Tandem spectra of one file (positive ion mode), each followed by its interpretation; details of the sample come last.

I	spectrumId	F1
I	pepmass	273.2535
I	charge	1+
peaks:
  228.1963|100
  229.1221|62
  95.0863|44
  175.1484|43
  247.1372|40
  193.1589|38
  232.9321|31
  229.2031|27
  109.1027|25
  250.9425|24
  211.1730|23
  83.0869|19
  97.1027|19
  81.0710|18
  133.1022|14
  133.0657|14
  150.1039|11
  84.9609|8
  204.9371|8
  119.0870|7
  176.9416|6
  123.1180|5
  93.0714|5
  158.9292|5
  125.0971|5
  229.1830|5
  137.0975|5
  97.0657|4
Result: The ion is C15H33N2O2+. This scan alone may not settle the call. Some main peaks are unassigned, so the spectrum may be mixed. RT = 245 s

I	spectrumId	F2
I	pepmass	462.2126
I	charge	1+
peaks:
  119.0858|100 C9H11+
  133.0665|24
  147.0651|23 C6H11O4+
  149.0618|18
  135.0804|13 C9H11O+
  129.0563|11
  120.0907|10
  165.0570|9
  107.0871|8
  111.0456|6
  311.1189|6
  99.0455|5
  83.0501|4 C5H7O+
  91.0402|3
  85.0296|3
  134.0702|3
  113.0613|2
  97.0661|2
  151.0772|2
Result: Ion C24H32NO8+, likely [M+NH4]+ of C24H28O8; structure open. This scan alone may not settle the call. RT = 243 s

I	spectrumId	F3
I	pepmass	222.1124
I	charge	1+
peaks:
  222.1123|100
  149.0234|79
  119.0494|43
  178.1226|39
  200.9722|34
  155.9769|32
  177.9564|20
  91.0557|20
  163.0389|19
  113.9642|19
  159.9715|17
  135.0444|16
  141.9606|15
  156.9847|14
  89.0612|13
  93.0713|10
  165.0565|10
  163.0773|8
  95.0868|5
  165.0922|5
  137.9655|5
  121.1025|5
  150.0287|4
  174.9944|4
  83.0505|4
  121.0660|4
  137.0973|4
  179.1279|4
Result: Best ion formula, uncertain: C12H16NO3+. RT = 243 s

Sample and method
Listed for the study as a whole: Homo sapiens, environmental samples
Instrument: Orbitrap (Q-Exactive)
Study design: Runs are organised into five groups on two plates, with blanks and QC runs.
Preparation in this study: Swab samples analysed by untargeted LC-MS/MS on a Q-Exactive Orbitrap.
Sample: material: swab
